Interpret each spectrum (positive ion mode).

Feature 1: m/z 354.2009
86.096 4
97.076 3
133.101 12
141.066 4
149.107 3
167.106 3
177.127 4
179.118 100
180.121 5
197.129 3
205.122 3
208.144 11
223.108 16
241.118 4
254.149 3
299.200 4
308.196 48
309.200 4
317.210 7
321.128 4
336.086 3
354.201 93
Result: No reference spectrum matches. Candidate ion formulas, none certain: C17H28N3O5+ (score 0.51, explains 74%). The first would be C17H27N3O5 as [M+H]+. Under C17H28N3O5+: main product ions: 308.196 C16H26N3O3+, 223.108 C11H15N2O3+, 208.144 C11H18N3O+, 179.118 C10H15N2O+, 141.066 C6H9N2O2+, 133.101 C10H13+. Mass differences fit CH2O2 to 308.196, C6H10O4 to 208.144. RT 217 s.

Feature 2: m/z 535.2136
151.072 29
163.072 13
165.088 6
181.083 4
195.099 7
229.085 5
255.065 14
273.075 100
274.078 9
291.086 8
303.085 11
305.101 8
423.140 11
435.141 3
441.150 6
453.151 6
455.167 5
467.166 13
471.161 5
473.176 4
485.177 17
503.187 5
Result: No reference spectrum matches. Candidate ion formulas, none certain: C25H36NaO11+ (score 0.26, explains 96%). RT 216 s.

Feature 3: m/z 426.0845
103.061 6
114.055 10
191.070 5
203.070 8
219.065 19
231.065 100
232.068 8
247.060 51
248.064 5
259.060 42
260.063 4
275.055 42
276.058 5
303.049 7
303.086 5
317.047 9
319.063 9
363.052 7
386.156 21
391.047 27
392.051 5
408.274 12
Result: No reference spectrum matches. Candidate ion formulas, none certain: C18H20NO9S+ (score 0.45, explains 78%). Mass differences fit H2O + NH3 to 391.047. Fragments with one fitting formula: 114.055 C5H8NO2+. RT 215 s.

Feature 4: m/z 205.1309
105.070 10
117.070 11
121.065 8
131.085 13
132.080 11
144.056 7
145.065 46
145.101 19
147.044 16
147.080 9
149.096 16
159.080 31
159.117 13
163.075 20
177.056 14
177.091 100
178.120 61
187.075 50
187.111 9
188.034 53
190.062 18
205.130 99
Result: Best ion formula, uncertain: C10H18N2NaO+. A better scan would help confirm this. RT 215 s.

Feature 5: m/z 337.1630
87.044 23 C4H7O2+
99.044 15 C5H7O2+
119.085 30 C9H11+
133.101 24 C10H13+
161.096 64 C11H13O+ (loss of C7H12O5)
163.111 14 C11H15O+ (loss of C7H10O5)
177.127 26 C12H17O+ (loss of C6H8O5)
179.106 59 C11H15O2+ (loss of C7H10O4)
231.065 45
237.127 14 C17H17O+ (loss of CH8O5)
241.122 26 C16H17O2+ (loss of C2H8O4)
255.137 32 C17H19O2+ (loss of CH6O4)
257.044 15
259.059 16
259.132 15 C16H19O3+ (loss of C2H6O3)
265.122 14 C18H17O2+ (loss of H8O4)
273.148 20 C17H21O3+ (loss of CH2O2 + H2O)
283.132 42 C18H19O3+ (loss of 3 H2O)
301.143 52 C18H21O4+ (loss of 2 H2O)
303.049 100
319.154 36 C18H23O5+ (loss of H2O)
337.163 36 C18H25O6+ (precursor)
Result: Ion C18H25O6+, likely [M+H]+ of C18H24O6; structure open. RT 216 s.

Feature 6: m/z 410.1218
88.076 3
138.055 3
151.072 2
152.070 5 C8H10NO2+
227.070 9 C14H11O3+ (loss of C8H9NO4)
231.064 5 C13H11O4+ (loss of C9H9NO3)
232.068 3
233.128 3
247.059 3
255.065 11 C15H11O4+ (loss of C7H9NO3)
273.075 2
319.119 3
333.098 3
348.122 5 C21H18NO4+ (loss of CH2O3)
377.086 3
391.099 17
392.112 100 C22H18NO6+ (loss of H2O)
393.115 16
410.123 41 C22H20NO7+ (precursor)
Result: Best ion formula, uncertain: C22H20NO7+. RT 216 s.

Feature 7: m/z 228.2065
67.054 33 C5H7+ (loss of C7H19N3O)
72.081 100 C4H10N+ (loss of C8H16N2O)
81.070 40 C6H9+ (loss of C6H17N3O)
86.096 51 C5H12N+ (loss of C7H14N2O)
93.070 26 C7H9+ (loss of C5H17N3O)
95.085 20 C7H11+ (loss of C5H15N3O)
109.101 57 C8H13+ (loss of C4H13N3O)
113.964 20
133.101 37
147.117 22
151.111 45
154.068 30
156.138 72 C9H18NO+ (loss of C3H8N2)
168.138 27 C10H18NO+ (loss of C2H8N2)
182.063 31
183.149 79 C10H19N2O+ (loss of C2H7N)
193.122 35
200.047 36
201.053 22
209.116 24
210.056 23
210.149 62
Result: Composition C12H26N3O+; not identified further. A better scan would help confirm this. RT 215 s.

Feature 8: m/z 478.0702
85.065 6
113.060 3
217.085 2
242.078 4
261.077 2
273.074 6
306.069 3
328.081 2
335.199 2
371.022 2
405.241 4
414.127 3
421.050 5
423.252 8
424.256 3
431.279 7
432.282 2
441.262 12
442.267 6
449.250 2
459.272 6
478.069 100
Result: Composition C18H21N3NaO7S2+; not identified further. Another ion of the same compound would help confirm this. RT 217 s.

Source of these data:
Organism: Alternaria
Mass spectrometer: Q Exactive
Extract: ethyl acetate
Material: fungal culture extract
Method: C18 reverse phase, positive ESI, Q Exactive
Time: 3 weeks
Dataset: Chemical and Genetic Fungal Diversity
Tags: LCMS, ALTERNARIA
Accession: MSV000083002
